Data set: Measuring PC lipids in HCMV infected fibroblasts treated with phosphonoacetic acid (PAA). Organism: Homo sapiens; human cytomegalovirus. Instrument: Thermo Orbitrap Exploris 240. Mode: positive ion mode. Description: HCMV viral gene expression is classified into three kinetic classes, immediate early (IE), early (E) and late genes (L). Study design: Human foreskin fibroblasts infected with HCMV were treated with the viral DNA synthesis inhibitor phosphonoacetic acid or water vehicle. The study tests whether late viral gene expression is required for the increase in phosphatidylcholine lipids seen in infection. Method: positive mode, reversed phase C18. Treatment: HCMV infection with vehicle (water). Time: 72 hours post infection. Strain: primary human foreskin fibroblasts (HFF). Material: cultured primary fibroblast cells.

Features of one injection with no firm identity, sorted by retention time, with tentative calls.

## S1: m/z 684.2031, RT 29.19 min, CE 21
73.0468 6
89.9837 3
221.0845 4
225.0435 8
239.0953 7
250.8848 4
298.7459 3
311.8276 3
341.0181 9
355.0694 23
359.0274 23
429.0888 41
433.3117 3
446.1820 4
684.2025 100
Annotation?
Reads as siloxane background ion.

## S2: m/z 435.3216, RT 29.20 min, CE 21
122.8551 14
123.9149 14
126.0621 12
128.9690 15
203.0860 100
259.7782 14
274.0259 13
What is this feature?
Tentative formulas, best first: C25H43N2O4+ (score 0.30, explains 31%).

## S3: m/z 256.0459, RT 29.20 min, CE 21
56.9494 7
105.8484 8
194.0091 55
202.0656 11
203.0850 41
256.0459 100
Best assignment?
Ion formula probably C11H14NO2S2+. This scan alone may not settle the call. The spectrum may be mixed.

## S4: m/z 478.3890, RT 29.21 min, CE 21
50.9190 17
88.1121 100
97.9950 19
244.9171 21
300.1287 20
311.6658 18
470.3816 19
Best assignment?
Ion formula probably C29H52NO4+. Much of the strong signal is not assigned to this ion.

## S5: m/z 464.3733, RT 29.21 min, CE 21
65.8929 23
74.0964 100 C4H12N+
79.9882 17
200.8867 19
259.8990 19
Identity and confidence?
Ion formula probably C28H50NO4+. Class: Steroids and steroid derivatives.

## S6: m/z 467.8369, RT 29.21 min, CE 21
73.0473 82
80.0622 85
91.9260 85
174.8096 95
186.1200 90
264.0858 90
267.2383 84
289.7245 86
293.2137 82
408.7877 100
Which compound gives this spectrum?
Reads as inorganic or metal-containing ion. This scan alone may not settle the call.

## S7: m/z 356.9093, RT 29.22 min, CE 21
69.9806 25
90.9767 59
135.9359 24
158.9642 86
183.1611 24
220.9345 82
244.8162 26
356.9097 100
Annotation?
Reads as inorganic or metal-containing ion.

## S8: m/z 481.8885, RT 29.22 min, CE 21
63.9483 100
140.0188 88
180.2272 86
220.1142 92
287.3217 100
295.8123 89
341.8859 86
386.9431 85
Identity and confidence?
Reads as inorganic or metal-containing ion. This scan alone may not settle the call.

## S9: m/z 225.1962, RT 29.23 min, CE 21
68.8803 2
100.1121 5 C6H14N+
102.1278 3 C6H16N+
183.9144 2
225.1961 100 C13H25N2O+ (precursor)
What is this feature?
C13H25N2O+; most likely C13H24N2O as [M+H]+. No structure assigned.
Structure candidates for C13H24N2O [M+H]+, most likely first: 36% Dicyclohexylurea, O=C(NC1CCCCC1)NC1CCCCC1; 64% other

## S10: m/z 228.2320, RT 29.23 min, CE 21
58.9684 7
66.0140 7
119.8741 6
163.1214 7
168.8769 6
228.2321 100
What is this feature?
The ion is C14H30NO+. This scan alone may not settle the call.

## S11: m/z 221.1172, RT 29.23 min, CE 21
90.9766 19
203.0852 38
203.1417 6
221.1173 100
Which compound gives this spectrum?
Ion formula probably C13H17O3+. Possibly formed in the source.

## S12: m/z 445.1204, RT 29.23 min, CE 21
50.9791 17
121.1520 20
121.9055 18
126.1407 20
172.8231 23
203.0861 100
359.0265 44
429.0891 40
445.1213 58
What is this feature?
Reads as siloxane background ion. This scan alone may not settle the call.

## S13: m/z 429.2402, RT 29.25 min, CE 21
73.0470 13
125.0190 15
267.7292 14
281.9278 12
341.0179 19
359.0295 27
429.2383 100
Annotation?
Reads as siloxane background ion. This scan alone may not settle the call.

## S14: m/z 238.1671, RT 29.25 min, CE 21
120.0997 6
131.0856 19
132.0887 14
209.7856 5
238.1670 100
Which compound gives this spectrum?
The ion is C18H21+. The selected precursor is its M+1 isotope peak.

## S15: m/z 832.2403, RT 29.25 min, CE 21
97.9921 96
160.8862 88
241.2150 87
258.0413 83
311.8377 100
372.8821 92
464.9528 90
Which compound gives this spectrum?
Reads as siloxane background ion. This scan alone may not settle the call.

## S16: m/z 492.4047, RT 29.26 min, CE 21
61.9254 7
63.9968 8
69.0877 8
102.1276 100 C6H16N+
158.9638 18
311.0529 7
Best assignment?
Ion formula probably C30H54NO4+. This scan alone may not settle the call.

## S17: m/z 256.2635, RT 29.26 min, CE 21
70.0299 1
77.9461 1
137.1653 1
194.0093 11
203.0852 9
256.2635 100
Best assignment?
Ion formula probably C16H34NO+.

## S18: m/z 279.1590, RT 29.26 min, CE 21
57.0699 17 C4H9+
115.9062 8
149.0233 100 C8H5O3+
155.8309 7
167.0338 24 C8H7O4+
241.0983 8
Which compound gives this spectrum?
[M+H]+ of C16H22O4; best candidate, uncertain: MEHP, CCCCC(CC)COC(=O)c1ccccc1C(=O)O. Class: Benzene and substituted derivatives.
Structure candidates for C16H22O4 [M+H]+, most likely first: 65% MEHP, CCCCC(CC)COC(=O)c1ccccc1C(=O)O; 4% Octyl hydrogen phthalate, CCCCCCCCOC(=O)c1ccccc1C(=O)O; 31% other

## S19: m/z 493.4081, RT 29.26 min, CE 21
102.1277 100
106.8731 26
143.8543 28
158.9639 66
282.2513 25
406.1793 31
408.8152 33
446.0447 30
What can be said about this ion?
Ion formula probably C30H54NO4+. The selected precursor is its M+1 isotope peak.

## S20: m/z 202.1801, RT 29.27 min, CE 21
47.9564 15
53.8992 14
123.0700 20
170.1540 38 C10H20NO+
175.9253 15
184.1703 100 C11H22NO+
202.1802 53 C11H24NO2+ (precursor)
Best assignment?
C11H24NO2+; most likely C11H23NO2 as [M+H]+. No structure assigned.
Structure candidates for C11H23NO2 [M+H]+, most likely first: 35% 11-aminoundecanoicacid, NCCCCCCCCCCC(=O)O; 65% other

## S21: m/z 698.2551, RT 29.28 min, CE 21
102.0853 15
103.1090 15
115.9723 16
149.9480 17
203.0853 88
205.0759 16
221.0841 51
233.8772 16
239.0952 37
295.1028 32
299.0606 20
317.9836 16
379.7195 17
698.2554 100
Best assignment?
Reads as siloxane background ion. This scan alone may not settle the call.

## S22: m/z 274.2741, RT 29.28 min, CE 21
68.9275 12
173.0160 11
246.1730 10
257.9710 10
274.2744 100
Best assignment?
Ion formula probably C16H36NO2+.

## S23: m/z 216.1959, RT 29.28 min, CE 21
51.0681 14
184.1699 56 C11H22NO+
198.1857 72 C12H24NO+
203.0851 100
216.1962 49 C12H26NO2+ (precursor)
Identity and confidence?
C12H26NO2+; most likely C12H25NO2 as [M+H]+. No structure assigned.

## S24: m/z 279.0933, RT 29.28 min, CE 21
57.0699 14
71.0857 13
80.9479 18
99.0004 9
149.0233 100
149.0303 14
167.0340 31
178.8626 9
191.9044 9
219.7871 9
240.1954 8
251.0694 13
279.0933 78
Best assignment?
Ion formula probably C18H16OP+. This spectrum alone may not be enough to confirm it. Much of the strong signal is not assigned to this ion. The spectrum may be mixed.

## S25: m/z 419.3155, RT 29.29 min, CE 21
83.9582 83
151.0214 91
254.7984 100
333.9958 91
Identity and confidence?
Ion formula probably C26H43O4+. This scan alone may not settle the call. Much of the strong signal is not assigned to this ion.
